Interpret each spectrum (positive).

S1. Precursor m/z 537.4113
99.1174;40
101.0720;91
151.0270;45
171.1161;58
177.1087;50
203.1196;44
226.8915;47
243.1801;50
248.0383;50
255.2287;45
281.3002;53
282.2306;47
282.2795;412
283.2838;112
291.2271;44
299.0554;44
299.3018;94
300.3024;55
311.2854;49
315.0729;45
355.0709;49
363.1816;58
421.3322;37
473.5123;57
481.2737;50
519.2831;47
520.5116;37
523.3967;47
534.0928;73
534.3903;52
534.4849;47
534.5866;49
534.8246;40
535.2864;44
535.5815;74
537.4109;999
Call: Best ion formula, uncertain: C30H58NaO6+. Another ion of the same compound would help confirm this. tR 9.3 min.

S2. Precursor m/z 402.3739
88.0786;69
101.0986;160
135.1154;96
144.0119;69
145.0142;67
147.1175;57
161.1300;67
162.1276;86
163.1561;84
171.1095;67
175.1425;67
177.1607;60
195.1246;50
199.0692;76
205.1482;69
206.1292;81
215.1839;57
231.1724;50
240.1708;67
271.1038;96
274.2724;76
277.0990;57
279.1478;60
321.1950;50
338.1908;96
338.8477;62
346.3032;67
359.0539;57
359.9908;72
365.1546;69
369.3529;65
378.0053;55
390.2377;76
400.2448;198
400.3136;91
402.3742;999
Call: Best ion formula, uncertain: C27H48NO+. This scan alone may not settle the call. tR 9.4 min.

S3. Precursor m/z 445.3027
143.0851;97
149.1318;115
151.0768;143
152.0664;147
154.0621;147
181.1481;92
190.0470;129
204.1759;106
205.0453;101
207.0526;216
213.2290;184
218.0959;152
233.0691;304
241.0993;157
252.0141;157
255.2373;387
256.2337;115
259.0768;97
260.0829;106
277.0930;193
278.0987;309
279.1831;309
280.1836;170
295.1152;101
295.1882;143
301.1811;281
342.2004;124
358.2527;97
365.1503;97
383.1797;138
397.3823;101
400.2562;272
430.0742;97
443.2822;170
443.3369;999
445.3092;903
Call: By mass alone: 149.1318 C11H17+, 143.0851 C11H11+. Formula: undetermined. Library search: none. tR 9.3 min.

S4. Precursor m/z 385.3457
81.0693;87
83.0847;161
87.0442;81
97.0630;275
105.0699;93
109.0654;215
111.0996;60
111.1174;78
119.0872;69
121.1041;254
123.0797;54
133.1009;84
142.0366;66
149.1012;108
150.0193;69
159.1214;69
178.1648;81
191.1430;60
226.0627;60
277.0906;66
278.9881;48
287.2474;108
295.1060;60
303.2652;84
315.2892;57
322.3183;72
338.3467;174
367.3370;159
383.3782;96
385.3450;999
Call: Ion formula C27H45O+; adduct and structure open. tR 9.4 min.

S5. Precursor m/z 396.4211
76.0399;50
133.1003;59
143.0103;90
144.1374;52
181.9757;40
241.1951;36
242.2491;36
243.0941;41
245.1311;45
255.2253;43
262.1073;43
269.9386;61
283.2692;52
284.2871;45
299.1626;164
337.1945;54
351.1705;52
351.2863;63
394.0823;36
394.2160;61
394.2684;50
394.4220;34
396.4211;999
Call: Best ion formula, uncertain: C26H54NO+. This scan alone may not settle the call. tR 9.5 min.

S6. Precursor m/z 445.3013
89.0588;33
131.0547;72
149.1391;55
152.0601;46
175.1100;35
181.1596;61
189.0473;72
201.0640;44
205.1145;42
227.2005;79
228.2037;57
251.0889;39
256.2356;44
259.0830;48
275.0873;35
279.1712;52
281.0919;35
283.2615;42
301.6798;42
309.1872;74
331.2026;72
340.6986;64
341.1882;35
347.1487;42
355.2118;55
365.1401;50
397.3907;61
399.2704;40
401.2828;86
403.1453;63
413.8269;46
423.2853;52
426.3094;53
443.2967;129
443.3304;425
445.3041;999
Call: By mass alone: 149.1391 C5H17N4O+, 89.0588 C4H9O2+. Formula: undetermined. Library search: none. tR 9.4 min.

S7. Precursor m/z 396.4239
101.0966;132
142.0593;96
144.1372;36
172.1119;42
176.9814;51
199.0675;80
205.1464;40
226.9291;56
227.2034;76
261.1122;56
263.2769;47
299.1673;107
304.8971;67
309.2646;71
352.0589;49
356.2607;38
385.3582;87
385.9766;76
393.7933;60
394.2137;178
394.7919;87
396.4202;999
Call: By mass alone: 172.1119 C12H14N+, 101.0966 C6H13O+. Formula: undetermined. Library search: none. tR 9.5 min.

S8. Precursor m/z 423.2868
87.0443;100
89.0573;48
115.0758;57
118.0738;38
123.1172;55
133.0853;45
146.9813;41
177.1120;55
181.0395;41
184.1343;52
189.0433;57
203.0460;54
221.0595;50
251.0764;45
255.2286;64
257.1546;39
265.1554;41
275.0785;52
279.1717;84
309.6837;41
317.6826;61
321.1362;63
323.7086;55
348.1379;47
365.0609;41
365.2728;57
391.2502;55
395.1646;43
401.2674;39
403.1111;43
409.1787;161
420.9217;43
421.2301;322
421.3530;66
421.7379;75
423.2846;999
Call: By mass alone: 123.1172 C9H15+, 115.0758 C6H11O2+, 87.0443 C4H7O2+. Formula: undetermined. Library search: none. tR 9.4 min.

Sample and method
Organism: Homo sapiens
Mass spectrometer: maXis impact HD
Sample: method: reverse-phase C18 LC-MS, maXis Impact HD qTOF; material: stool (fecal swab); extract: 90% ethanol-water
Title: American Gut Phase 1 - Metabolomics
Tags: human, stool, fecal, metabolome
